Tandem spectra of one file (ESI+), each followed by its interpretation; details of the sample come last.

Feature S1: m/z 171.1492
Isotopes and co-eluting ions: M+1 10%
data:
  - [55.0546, 0.50, "C4H7+"]
  - [72.0447, 1.00, "C3H6NO+ loss of C6H13N"]
  - [76.8753, 0.22]
  - [83.0860, 0.26, "C6H11+ loss of C3H8N2O"]
  - [89.0712, 0.67, "C3H9N2O+ loss of C6H10"]
  - [90.1044, 0.25]
  - [112.8962, 0.32]
  - [171.1499, 0.77, "C9H19N2O+ (precursor)"]
Result: [M+H]+ of C9H18N2O; best candidate, uncertain: 3-Cyclohexyl-1,1-dimethylurea, CN(C)C(=O)NC1CCCCC1. tR 1004 s. Energy setting: 35.
Chance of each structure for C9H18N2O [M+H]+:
3-Cyclohexyl-1,1-dimethylurea, CN(C)C(=O)NC1CCCCC1 (0.59)
N,N,4,4,6-pentamethyl-5,6-dihydro-1,3-oxazin-2-amine, CC1CC(C)(C)N=C(N(C)C)O1 (0.05)
none of these (0.36)

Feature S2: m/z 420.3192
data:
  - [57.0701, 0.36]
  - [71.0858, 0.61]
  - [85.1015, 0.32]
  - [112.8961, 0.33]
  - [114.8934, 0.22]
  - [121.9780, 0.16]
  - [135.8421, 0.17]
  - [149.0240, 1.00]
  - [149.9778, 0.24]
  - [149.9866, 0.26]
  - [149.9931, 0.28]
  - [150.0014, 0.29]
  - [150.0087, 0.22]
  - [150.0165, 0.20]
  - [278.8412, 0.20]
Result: The ion is C26H43O4+. What was isolated is the M+1 isotope of that ion. tR 1002 s. Energy setting: 35.

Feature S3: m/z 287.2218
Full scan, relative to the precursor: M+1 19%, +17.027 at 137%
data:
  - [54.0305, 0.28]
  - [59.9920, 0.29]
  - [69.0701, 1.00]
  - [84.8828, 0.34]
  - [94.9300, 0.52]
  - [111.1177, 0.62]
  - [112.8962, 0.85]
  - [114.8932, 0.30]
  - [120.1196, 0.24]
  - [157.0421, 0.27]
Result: The ion is C16H31O4+. A better scan would help confirm this. Much of the strong signal is not assigned to this ion. tR 1000 s. Energy setting: 35.

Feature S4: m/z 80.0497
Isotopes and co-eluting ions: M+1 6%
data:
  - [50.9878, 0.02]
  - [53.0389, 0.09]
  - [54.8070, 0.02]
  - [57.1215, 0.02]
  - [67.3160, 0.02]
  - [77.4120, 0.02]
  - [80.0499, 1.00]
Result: The ion is C5H6N+. A better scan would help confirm this. tR 1000 s. Energy setting: 35.

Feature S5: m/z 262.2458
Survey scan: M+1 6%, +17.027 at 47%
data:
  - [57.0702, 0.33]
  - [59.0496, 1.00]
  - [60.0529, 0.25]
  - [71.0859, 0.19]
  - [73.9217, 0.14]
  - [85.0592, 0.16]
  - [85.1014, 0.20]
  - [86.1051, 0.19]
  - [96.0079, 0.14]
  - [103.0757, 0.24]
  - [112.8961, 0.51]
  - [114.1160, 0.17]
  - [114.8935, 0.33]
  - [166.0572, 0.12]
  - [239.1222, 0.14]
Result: The ion is C15H33O3+. What was isolated is the M+1 isotope of that ion. tR 1001 s. Energy setting: 35.

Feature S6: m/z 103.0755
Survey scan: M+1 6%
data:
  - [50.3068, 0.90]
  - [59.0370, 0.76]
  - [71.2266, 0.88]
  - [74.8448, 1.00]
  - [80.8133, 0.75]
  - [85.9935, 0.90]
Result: The ion is C5H11O2+. A better scan would help confirm this. Much of the strong signal is not assigned to this ion. tR 1002 s. Energy setting: 35.

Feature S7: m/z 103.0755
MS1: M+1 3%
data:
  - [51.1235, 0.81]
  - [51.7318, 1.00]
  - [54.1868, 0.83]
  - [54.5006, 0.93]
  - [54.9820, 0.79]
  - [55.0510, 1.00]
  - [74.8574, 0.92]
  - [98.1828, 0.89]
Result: Best ion formula, uncertain: C5H11O2+. A better scan would help confirm this. Much of the strong signal is not assigned to this ion. tR 1007 s. Energy setting: 35.

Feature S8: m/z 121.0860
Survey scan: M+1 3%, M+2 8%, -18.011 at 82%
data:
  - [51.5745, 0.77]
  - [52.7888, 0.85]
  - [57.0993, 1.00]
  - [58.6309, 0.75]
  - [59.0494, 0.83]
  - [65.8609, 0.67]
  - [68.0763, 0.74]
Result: The ion is C5H13O3+. A better scan would help confirm this. Much of the strong signal is not assigned to this ion. tR 1002 s. Energy setting: 35.

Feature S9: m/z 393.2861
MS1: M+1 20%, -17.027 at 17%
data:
  - [57.9151, 0.06]
  - [66.9459, 0.07]
  - [84.9834, 0.06]
  - [93.9951, 0.06]
  - [111.9904, 0.06]
  - [112.8963, 0.08]
  - [119.9581, 0.06]
  - [130.8925, 0.05]
  - [169.7973, 0.06]
  - [173.1991, 0.06]
  - [176.8764, 0.06]
  - [209.1284, 0.08]
  - [251.2755, 0.06, "C18H35+"]
  - [300.8676, 0.06]
  - [376.2608, 1.00, "C21H34N3O3+ loss of NH3"]
Result: [M+NH4]+ of C21H33N3O3; best candidate, uncertain: CC(C)(C)C(=O)Nc1cc(NC(=O)C(C)(C)C)cc(NC(=O)C(C)(C)C)c1. A better scan would help confirm this. tR 1004 s. Energy setting: 35.
Chance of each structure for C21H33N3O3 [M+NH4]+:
CC(C)(C)C(=O)Nc1cc(NC(=O)C(C)(C)C)cc(NC(=O)C(C)(C)C)c1 (0.56)
none of these (0.44)

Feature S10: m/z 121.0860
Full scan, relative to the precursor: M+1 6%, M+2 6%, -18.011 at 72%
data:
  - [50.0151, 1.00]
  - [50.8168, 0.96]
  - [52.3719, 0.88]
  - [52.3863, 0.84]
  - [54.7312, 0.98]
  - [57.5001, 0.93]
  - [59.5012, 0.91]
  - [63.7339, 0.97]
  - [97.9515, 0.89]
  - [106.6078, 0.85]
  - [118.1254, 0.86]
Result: Ion C5H13O3+, likely [M+H]+ of C5H12O3; structure open. Much of the strong signal is not assigned to this ion. tR 1007 s. Energy setting: 35.

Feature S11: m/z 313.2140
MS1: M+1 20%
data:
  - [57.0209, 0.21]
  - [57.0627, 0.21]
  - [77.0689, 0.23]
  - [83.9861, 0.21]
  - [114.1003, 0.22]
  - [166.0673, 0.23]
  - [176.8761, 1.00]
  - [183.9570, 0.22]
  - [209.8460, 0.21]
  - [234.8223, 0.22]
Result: The ion is C16H34KO3+. Another ion of the same compound would help confirm this. Much of the strong signal is not assigned to this ion. tR 1004 s. Energy setting: 35.

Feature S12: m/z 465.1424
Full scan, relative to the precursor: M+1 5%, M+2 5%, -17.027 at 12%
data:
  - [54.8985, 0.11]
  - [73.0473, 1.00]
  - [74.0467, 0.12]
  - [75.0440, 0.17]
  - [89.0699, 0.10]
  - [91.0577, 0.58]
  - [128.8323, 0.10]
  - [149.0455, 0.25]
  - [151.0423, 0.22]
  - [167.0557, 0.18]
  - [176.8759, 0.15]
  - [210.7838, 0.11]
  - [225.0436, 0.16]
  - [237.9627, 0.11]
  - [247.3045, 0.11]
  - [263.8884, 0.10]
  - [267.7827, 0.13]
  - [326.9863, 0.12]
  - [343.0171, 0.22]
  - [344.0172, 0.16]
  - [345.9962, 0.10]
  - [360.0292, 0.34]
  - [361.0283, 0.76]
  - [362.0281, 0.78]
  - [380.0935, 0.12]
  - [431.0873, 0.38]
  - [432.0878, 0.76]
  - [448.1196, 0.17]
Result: Likely metal adduct ion. tR 1000 s. Energy setting: 35.

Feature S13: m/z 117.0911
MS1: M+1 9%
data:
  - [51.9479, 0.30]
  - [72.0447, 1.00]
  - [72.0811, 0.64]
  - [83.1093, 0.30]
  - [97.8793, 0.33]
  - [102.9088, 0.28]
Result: Ion C6H13O2+, likely [M+H]+ of C6H12O2; structure open. Much of the strong signal is not assigned to this ion. tR 1007 s. Energy setting: 35.

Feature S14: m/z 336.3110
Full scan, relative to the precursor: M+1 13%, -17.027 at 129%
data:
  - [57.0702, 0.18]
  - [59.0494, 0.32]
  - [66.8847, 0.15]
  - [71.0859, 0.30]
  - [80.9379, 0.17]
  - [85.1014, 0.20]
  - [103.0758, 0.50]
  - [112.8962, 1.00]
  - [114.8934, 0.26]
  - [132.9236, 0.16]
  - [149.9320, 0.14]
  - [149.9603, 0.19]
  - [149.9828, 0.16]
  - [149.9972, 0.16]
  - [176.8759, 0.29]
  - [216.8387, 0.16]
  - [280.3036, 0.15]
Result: Ion C18H42NO4+, likely [M+NH4]+ of C18H38O4; structure open. Much of the strong signal is not assigned to this ion. tR 1000 s. Energy setting: 35.

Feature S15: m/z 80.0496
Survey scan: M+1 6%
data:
  - [53.0388, 0.07, "C4H5+ loss of HCN"]
  - [53.2737, 0.02]
  - [56.7174, 0.02]
  - [63.9981, 0.02]
  - [80.0500, 1.00, "C5H6N+ (precursor)"]
Result: The ion is C5H6N+. tR 1005 s. Energy setting: 35.

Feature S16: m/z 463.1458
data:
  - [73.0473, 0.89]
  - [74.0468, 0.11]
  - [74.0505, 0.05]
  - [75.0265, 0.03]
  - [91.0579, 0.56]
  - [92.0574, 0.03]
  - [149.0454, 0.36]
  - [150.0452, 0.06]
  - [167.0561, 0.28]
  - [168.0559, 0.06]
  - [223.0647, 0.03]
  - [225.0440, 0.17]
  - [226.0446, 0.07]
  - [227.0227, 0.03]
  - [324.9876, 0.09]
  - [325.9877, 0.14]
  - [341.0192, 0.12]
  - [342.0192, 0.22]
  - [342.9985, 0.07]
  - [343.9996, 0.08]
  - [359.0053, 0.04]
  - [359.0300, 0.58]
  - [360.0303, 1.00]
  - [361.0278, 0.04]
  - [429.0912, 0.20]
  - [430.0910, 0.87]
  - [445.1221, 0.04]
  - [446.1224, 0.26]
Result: Likely siloxane background ion. tR 1005 s. Energy setting: 35.

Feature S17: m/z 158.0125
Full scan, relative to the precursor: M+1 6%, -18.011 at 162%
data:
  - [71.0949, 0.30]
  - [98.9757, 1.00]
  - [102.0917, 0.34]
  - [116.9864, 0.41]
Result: Likely inorganic or metal-containing ion. A better scan would help confirm this. tR 1003 s. Energy setting: 35.

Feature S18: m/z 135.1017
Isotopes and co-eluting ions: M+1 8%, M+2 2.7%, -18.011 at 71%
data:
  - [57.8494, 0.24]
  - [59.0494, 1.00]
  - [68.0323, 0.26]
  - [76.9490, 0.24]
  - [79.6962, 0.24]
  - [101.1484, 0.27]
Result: Ion C6H15O3+, likely [M+H]+ of C6H14O3; structure open. Much of the strong signal is not assigned to this ion. tR 1001 s. Energy setting: 35.

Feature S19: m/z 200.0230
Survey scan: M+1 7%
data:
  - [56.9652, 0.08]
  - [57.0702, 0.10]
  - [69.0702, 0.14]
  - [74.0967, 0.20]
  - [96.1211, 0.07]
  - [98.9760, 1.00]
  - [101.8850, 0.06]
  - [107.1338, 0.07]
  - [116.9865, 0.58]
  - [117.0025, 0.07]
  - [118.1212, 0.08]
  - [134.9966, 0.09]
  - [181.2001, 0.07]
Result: Likely inorganic or metal-containing ion. tR 1005 s. Energy setting: 35.

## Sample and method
Sample origin: Vibrio cholerae
Instrument: Thermo Fusion Orbitrap
Study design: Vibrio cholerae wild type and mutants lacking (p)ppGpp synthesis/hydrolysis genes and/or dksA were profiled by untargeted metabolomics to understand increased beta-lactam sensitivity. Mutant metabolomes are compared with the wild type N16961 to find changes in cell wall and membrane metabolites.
Material: bacterial cells
Method: hilic pos
Strain: N16961 background
This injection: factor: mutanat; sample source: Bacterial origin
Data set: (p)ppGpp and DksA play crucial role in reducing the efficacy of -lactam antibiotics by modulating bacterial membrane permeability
